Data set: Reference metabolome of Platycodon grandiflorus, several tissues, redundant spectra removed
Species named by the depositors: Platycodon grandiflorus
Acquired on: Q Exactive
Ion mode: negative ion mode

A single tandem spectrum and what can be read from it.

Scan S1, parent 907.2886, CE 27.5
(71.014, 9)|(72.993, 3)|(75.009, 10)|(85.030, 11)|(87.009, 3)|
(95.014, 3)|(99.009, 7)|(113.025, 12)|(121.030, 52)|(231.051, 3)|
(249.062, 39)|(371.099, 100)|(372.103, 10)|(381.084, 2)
Best ion formula, uncertain: C42H51O22-.
Peaks: m/z 71.014 C3H3O2-; m/z 75.009 C2H3O3-; m/z 85.030 C4H5O2-; m/z 99.009 C4H3O3-; m/z 113.025 C5H5O3-; m/z 121.030 C7H5O2-; m/z 249.062 C9H13O8-; m/z 371.099 C16H19O10-
